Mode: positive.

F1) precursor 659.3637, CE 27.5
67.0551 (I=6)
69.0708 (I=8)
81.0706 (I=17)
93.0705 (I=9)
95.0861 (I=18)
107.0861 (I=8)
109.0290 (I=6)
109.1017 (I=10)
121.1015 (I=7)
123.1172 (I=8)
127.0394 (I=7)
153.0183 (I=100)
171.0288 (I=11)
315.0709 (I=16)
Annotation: Best ion formula, uncertain: C33H55O13+. Confidence 0.78.
Annotated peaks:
- 67.0551: C5H7+
- 69.0708: C5H9+
- 81.0706: C6H9+
- 93.0705: C7H9+
- 95.0861: C7H11+
- 107.0861: C8H11+
- 109.0290: C6H5O2+
- 109.1017: C8H13+
- 121.1015: C9H13+
- 123.1172: C9H15+
- 127.0394: C6H7O3+
- 153.0183: C7H5O4+
- 171.0288: C7H7O5+
- 315.0709: C13H15O9+

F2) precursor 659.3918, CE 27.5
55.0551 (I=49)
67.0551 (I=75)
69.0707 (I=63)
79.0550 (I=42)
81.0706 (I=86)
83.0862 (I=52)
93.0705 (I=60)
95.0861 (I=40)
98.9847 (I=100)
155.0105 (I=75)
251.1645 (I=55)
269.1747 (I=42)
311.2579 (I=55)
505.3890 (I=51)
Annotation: Best ion formula, uncertain: C34H60O10P+. Confidence 0.56.
Annotated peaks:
- 55.0551: C4H7+
- 67.0551: C5H7+
- 69.0707: C5H9+
- 79.0550: C6H7+
- 81.0706: C6H9+
- 83.0862: C6H11+
- 93.0705: C7H9+
- 95.0861: C7H11+
- 98.9847: H4O4P+
- 155.0105: C3H8O5P+
- 251.1645: C15H23O3+
- 269.1747: C15H25O4+
- 311.2579: C19H35O3+
- 505.3890: C31H53O5+

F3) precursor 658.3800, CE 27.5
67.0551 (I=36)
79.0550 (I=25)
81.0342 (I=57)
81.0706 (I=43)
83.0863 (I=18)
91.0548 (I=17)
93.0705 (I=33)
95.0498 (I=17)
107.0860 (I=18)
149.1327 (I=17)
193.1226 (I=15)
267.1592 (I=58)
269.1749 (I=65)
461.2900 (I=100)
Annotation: Tentatively the lipid MGDG 24:5;O2 (C33H52O12, [M+NH4]+). Confidence 0.54.
Annotated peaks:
- 67.0551: C5H7+
- 79.0550: C6H7+
- 81.0342: C5H5O+
- 81.0706: C6H9+
- 83.0863: C6H11+
- 91.0548: C7H7+
- 93.0705: C7H9+
- 95.0498: C6H7O+
- 107.0860: C8H11+
- 149.1327: C11H17+
- 193.1226: C12H17O2+
- 267.1592: C15H23O4+
- 269.1749: C15H25O4+
- 461.2900: C27H41O6+

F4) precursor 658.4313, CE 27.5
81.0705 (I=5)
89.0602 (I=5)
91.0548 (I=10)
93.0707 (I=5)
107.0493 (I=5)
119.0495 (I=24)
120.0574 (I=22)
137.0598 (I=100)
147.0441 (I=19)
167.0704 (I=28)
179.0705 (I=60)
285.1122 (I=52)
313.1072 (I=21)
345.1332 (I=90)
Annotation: Best ion formula, uncertain: C38H60NO8+. Confidence 0.52.
Annotated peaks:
- 81.0705: C6H9+
- 91.0548: C7H7+
- 93.0707: C7H9+
- 107.0493: C7H7O+
- 119.0495: C8H7O+
- 120.0574: C8H8O+•
- 137.0598: C8H9O2+
- 147.0441: C9H7O2+
- 167.0704: C9H11O3+
- 179.0705: C10H11O3+
- 285.1122: C17H17O4+
- 313.1072: C18H17O5+
- 345.1332: C19H21O6+

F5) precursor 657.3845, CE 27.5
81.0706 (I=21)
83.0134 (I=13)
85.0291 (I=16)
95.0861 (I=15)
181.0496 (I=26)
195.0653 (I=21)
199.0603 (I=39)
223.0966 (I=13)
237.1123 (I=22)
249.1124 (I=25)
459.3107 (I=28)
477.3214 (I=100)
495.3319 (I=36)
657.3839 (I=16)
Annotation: Best ion formula, uncertain: C34H57O12+. Confidence 0.86.
Annotated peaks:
- 81.0706: C6H9+
- 83.0134: C4H3O2+
- 85.0291: C4H5O2+
- 95.0861: C7H11+
- 181.0496: C9H9O4+
- 195.0653: C10H11O4+
- 199.0603: C9H11O5+
- 223.0966: C12H15O4+
- 237.1123: C13H17O4+
- 249.1124: C14H17O4+
- 459.3107: C28H43O5+
- 477.3214: C28H45O6+
- 495.3319: C28H47O7+
- 657.3839: precursor

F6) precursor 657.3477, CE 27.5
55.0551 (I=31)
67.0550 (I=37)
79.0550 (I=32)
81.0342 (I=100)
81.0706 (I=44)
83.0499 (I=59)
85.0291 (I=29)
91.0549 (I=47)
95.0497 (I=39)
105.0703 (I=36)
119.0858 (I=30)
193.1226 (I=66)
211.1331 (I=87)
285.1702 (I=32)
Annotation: Ion C33H53O13+, likely [M+H]+ of C33H52O13; structure open. Confidence 0.75.
Annotated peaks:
- 55.0551: C4H7+
- 67.0550: C5H7+
- 79.0550: C6H7+
- 81.0342: C5H5O+
- 81.0706: C6H9+
- 83.0499: C5H7O+
- 85.0291: C4H5O2+
- 91.0549: C7H7+
- 95.0497: C6H7O+
- 105.0703: C8H9+
- 119.0858: C9H11+
- 193.1226: C12H17O2+
- 211.1331: C12H19O3+
- 285.1702: C15H25O5+

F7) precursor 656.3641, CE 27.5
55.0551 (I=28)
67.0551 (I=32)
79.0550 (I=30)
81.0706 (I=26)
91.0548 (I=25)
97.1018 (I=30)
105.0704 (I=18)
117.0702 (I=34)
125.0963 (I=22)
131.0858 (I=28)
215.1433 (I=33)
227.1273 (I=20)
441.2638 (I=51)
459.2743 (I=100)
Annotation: Ion C33H54NO12+, likely [M+NH4]+ of C33H50O12; structure open. Confidence 0.81.
Annotated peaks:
- 55.0551: C4H7+
- 67.0551: C5H7+
- 79.0550: C6H7+
- 81.0706: C6H9+
- 91.0548: C7H7+
- 97.1018: C7H13+
- 105.0704: C8H9+
- 117.0702: C9H9+
- 125.0963: C8H13O+
- 131.0858: C10H11+
- 215.1433: C15H19O+
- 227.1273: C12H19O4+
- 459.2743: C27H39O6+

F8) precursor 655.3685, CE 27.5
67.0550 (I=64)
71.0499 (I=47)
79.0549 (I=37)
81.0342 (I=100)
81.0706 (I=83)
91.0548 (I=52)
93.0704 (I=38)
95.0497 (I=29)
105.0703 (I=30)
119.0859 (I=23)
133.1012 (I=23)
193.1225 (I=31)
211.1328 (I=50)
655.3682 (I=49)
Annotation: Low-mass fragments fit 133.1012 C10H13+, 119.0859 C9H11+, 105.0703 C8H9+, 95.0497 C6H7O+, 93.0704 C7H9+, 91.0548 C7H7+. No confident formula. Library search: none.

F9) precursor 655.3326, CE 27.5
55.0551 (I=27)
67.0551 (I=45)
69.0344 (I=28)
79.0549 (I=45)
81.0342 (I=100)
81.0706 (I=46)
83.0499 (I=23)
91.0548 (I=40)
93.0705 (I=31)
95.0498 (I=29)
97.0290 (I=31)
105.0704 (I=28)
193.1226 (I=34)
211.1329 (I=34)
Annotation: Best ion formula, uncertain: C33H51O13+. Confidence 0.81.
Annotated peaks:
- 55.0551: C4H7+
- 67.0551: C5H7+
- 69.0344: C4H5O+
- 79.0549: C6H7+
- 81.0342: C5H5O+
- 81.0706: C6H9+
- 83.0499: C5H7O+
- 91.0548: C7H7+
- 93.0705: C7H9+
- 95.0498: C6H7O+
- 97.0290: C5H5O2+
- 105.0704: C8H9+
- 193.1226: C12H17O2+
- 211.1329: C12H19O3+

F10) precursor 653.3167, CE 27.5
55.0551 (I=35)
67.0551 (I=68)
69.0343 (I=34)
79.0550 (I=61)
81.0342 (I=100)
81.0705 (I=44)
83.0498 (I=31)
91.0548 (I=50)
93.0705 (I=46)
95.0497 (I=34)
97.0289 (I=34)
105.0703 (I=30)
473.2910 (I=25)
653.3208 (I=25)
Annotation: Low-mass fragments fit 105.0703 C8H9+, 97.0289 C5H5O2+, 95.0497 C6H7O+, 93.0705 C7H9+, 91.0548 C7H7+, 83.0498 C5H7O+. No confident formula. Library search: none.

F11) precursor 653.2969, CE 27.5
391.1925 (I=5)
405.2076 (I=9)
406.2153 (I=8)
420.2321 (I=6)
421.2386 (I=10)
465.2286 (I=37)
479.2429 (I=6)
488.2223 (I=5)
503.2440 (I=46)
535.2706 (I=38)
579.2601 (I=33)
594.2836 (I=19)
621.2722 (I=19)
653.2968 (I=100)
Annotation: Ion C37H41N4O7+, likely [M+H]+ of C37H40N4O7; structure open. Confidence 0.77.
Annotated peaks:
- 391.1925: C26H23N4+
- 420.2321: C30H30NO+
- 479.2429: C29H35O6+
- 488.2223: C33H30NO3+
- 579.2601: C34H35N4O5+
- 594.2836: C35H38N4O5+•
- 621.2722: C36H37N4O6+
- 653.2968: precursor

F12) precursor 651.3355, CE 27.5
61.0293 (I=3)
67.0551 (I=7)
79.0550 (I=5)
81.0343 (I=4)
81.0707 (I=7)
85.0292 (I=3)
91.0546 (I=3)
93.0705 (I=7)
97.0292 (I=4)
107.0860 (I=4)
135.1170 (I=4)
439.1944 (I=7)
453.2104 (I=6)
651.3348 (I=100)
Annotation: Ion C32H52NaO12+, likely [M+Na]+ of C32H52O12; structure open. Confidence 0.89.
Annotated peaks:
- 61.0293: C2H5O2+
- 67.0551: C5H7+
- 79.0550: C6H7+
- 81.0343: C5H5O+
- 81.0707: C6H9+
- 85.0292: C4H5O2+
- 91.0546: C7H7+
- 93.0705: C7H9+
- 97.0292: C5H5O2+
- 107.0860: C8H11+
- 135.1170: C10H15+
- 439.1944: C20H32NaO9+
- 453.2104: C21H34NaO9+
- 651.3348: precursor

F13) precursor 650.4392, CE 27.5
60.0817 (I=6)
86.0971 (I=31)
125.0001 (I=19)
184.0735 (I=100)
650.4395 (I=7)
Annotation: Likely the lipid PC 25:1;O (C33H65NO9P, [M]+). Confidence 0.70.
Annotated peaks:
- 60.0817: C3H10N+
- 86.0971: C5H12N+
- 125.0001: C2H6O4P+
- 184.0735: C5H15NO4P+
- 650.4395: precursor

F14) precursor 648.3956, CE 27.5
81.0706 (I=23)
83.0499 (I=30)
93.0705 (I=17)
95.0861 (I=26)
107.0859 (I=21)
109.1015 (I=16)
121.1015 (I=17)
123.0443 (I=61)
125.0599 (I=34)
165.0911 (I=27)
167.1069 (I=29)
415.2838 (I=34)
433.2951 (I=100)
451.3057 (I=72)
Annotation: Best ion formula, uncertain: C32H58NO12+. Confidence 0.69.
Annotated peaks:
- 81.0706: C6H9+
- 83.0499: C5H7O+
- 93.0705: C7H9+
- 95.0861: C7H11+
- 107.0859: C8H11+
- 109.1015: C8H13+
- 121.1015: C9H13+
- 123.0443: C7H7O2+
- 125.0599: C7H9O2+
- 165.0911: C10H13O2+
- 167.1069: C10H15O2+
- 451.3057: C26H43O6+

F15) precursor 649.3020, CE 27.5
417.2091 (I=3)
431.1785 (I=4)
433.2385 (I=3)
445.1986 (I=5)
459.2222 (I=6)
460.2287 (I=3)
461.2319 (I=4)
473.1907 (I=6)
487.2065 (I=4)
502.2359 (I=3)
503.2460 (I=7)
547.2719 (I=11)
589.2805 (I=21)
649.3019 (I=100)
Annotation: Precursor loses C2H4O2 to 589.2805, C6H10O4 to 503.2460. No confident formula. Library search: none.

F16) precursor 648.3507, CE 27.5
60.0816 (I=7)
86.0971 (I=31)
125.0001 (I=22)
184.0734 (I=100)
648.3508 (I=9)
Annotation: Low-mass fragments fit 86.0971 C5H12N+. Ranked ion formulas (unconfirmed): C31H55NO11P+ (score 0.37, explains 82%); C36H51NNaO8+ (score 0.27, explains 82%). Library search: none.

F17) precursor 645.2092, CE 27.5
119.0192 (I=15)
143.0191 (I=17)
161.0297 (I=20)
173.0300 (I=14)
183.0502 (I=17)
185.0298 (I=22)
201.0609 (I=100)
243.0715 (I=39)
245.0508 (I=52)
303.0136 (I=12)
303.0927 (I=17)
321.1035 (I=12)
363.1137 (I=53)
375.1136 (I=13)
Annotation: Precursor loses C12H20O10 to 321.1035. No confident formula. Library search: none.

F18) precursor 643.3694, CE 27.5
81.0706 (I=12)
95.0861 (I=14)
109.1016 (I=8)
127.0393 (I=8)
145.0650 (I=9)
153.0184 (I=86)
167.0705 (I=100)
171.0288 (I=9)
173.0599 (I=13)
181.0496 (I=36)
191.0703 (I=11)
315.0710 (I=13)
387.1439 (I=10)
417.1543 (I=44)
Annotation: Best ion formula, uncertain: C33H55O12+. Confidence 0.78.
Annotated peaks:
- 81.0706: C6H9+
- 95.0861: C7H11+
- 109.1016: C8H13+
- 127.0393: C6H7O3+
- 145.0650: C10H9O+
- 153.0184: C7H5O4+
- 167.0705: C9H11O3+
- 171.0288: C7H7O5+
- 173.0599: C11H9O2+
- 181.0496: C9H9O4+
- 191.0703: C11H11O3+
- 315.0710: C13H15O9+

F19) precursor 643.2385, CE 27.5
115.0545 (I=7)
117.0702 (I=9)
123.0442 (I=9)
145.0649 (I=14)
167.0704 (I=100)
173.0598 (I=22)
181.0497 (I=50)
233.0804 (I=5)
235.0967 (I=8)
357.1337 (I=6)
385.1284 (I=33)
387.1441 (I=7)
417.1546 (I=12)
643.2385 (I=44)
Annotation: Ion C33H39O13+, likely [M+H]+ of C33H38O13; structure open. Likely class: Furanoid lignans. Confidence 0.74.
Annotated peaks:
- 115.0545: C9H7+
- 117.0702: C9H9+
- 123.0442: C7H7O2+
- 145.0649: C10H9O+
- 167.0704: C9H11O3+
- 173.0598: C11H9O2+
- 181.0497: C9H9O4+
- 233.0804: C13H13O4+
- 235.0967: C13H15O4+
- 357.1337: C20H21O6+
- 385.1284: C21H21O7+
- 387.1441: C21H23O7+
- 417.1546: C22H25O8+
- 643.2385: precursor

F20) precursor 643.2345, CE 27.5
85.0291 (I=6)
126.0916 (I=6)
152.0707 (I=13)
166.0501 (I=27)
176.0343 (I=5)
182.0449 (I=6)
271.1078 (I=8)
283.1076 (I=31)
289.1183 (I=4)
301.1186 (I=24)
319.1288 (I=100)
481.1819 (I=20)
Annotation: Precursor loses C6H10O5 to 481.1819, C12H20O10 to 319.1288. Low-mass fragments fit 152.0707 C8H10NO2+, 126.0916 C7H12NO+. Ranked ion formulas (unconfirmed): C28H39N2O15+ (score 0.28, explains 88%). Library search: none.

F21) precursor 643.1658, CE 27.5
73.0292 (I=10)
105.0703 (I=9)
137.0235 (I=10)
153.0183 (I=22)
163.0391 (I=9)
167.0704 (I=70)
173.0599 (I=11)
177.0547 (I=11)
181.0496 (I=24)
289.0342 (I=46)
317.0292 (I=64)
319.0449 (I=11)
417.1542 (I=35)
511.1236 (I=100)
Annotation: Ion C31H31O15+, likely [M+H]+ of C31H30O15; structure open. Confidence 0.77.
Annotated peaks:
- 73.0292: C3H5O2+
- 105.0703: C8H9+
- 137.0235: C7H5O3+
- 153.0183: C7H5O4+
- 163.0391: C9H7O3+
- 167.0704: C9H11O3+
- 173.0599: C11H9O2+
- 177.0547: C10H9O3+
- 181.0496: C9H9O4+
- 289.0342: C14H9O7+
- 317.0292: C15H9O8+
- 319.0449: C15H11O8+
- 417.1542: C22H25O8+
- 511.1236: C26H23O11+

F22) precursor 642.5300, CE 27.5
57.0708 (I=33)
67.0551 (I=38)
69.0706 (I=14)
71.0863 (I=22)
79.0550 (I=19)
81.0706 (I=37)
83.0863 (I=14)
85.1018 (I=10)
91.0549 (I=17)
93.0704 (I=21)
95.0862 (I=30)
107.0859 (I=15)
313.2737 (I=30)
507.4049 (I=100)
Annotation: Low-mass fragments fit 107.0859 C8H11+, 93.0704 C7H9+, 91.0549 C7H7+, 85.1018 C6H13+. No confident formula. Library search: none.

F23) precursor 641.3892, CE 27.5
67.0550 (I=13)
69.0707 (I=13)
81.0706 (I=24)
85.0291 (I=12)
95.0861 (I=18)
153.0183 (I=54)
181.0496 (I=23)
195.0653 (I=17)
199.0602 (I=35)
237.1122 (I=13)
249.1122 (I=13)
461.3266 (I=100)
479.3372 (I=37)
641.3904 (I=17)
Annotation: Best ion formula, uncertain: C34H57O11+. Confidence 0.58.
Annotated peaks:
- 67.0550: C5H7+
- 69.0707: C5H9+
- 81.0706: C6H9+
- 85.0291: C4H5O2+
- 95.0861: C7H11+
- 153.0183: C7H5O4+
- 181.0496: C9H9O4+
- 195.0653: C10H11O4+
- 199.0602: C9H11O5+
- 237.1122: C13H17O4+
- 249.1122: C14H17O4+
- 461.3266: C28H45O5+
- 479.3372: C28H47O6+
- 641.3904: precursor

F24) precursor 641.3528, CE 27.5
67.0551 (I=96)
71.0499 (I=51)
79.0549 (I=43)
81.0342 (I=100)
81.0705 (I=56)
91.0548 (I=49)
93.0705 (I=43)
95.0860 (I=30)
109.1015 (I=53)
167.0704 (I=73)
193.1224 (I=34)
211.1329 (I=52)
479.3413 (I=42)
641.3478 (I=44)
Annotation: Best ion formula, uncertain: C33H53O12+. Confidence 0.77.
Annotated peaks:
- 67.0551: C5H7+
- 71.0499: C4H7O+
- 79.0549: C6H7+
- 81.0342: C5H5O+
- 81.0705: C6H9+
- 91.0548: C7H7+
- 93.0705: C7H9+
- 95.0860: C7H11+
- 109.1015: C8H13+
- 167.0704: C9H11O3+
- 193.1224: C12H17O2+
- 211.1329: C12H19O3+
- 641.3478: precursor

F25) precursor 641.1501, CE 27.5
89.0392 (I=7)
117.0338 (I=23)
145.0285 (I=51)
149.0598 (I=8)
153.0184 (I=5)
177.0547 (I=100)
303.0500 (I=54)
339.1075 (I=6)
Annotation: Tentatively Quercetin-3-O-(6"-feruloyl)-.beta.-galactopyranoside, COc1cc(C=CC(=O)OCC2OC(Oc3c(-c4ccc(O)c(O)c4)oc4cc(O)cc(O)c4c3=O)C(O)C(O)C2O)ccc1O or a related isomer (C31H28O15, [M+H]+). Likely class: Flavonoids. Confidence 0.52.
Candidates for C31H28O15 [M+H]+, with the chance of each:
- Quercetin-3-O-(6"-feruloyl)-.beta.-galactopyranoside, COc1cc(C=CC(=O)OCC2OC(Oc3c(-c4ccc(O)c(O)c4)oc4cc(O)cc(O)c4c3=O)C(O)C(O)C2O)ccc1O, p=15%
- none of these, p=85%
Annotated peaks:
- 89.0392: C7H5+
- 117.0338: C8H5O+
- 145.0285: C9H5O2+
- 149.0598: C9H9O2+
- 153.0184: C7H5O4+
- 177.0547: C10H9O3+
- 303.0500: C15H11O7+
- 339.1075: C16H19O8+

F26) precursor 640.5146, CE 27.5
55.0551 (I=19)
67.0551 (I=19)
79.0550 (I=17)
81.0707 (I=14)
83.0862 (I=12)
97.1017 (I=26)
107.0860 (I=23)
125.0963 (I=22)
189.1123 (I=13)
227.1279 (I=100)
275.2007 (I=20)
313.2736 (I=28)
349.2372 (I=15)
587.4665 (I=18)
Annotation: Best ion formula, uncertain: C37H70NO7+.
Annotated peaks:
- 55.0551: C4H7+
- 67.0551: C5H7+
- 79.0550: C6H7+
- 81.0707: C6H9+
- 83.0862: C6H11+
- 97.1017: C7H13+
- 107.0860: C8H11+
- 125.0963: C8H13O+
- 189.1123: C9H17O4+
- 227.1279: C12H19O4+
- 275.2007: C18H27O2+
- 313.2736: C19H37O3+
- 349.2372: C21H33O4+
- 587.4665: C37H63O5+

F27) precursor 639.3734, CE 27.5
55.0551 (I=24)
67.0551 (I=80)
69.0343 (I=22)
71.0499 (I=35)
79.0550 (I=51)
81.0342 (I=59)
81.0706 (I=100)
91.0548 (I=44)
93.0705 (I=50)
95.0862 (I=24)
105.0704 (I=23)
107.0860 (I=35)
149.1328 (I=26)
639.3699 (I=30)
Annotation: Low-mass fragments fit 149.1328 C11H17+, 107.0860 C8H11+, 105.0704 C8H9+, 95.0862 C7H11+, 91.0548 C7H7+. No confident formula. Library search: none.

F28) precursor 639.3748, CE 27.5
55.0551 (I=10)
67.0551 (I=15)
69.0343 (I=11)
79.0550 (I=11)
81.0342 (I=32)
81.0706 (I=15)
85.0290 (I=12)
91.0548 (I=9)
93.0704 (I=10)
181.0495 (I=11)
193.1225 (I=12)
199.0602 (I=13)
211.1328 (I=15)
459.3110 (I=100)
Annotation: Best ion formula, uncertain: C34H55O11+. Confidence 0.60.
Annotated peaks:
- 55.0551: C4H7+
- 67.0551: C5H7+
- 69.0343: C4H5O+
- 79.0550: C6H7+
- 81.0342: C5H5O+
- 81.0706: C6H9+
- 85.0290: C4H5O2+
- 91.0548: C7H7+
- 93.0704: C7H9+
- 181.0495: C9H9O4+
- 193.1225: C12H17O2+
- 199.0602: C9H11O5+
- 211.1328: C12H19O3+
- 459.3110: C28H43O5+

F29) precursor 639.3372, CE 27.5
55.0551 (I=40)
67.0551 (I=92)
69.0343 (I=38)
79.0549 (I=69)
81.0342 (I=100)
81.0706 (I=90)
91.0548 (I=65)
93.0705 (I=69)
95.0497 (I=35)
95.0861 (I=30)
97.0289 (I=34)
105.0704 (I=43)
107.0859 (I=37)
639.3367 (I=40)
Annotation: Low-mass fragments fit 107.0859 C8H11+, 105.0704 C8H9+, 97.0289 C5H5O2+, 95.0861 C7H11+, 95.0497 C6H7O+, 93.0705 C7H9+, 91.0548 C7H7+. No confident formula. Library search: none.

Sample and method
Organism listed for the study: Syzygium hancei
Instrument: Q Exactive
Dataset: Reference metabolome of Syzygium hancei, several tissues, redundant spectra removed
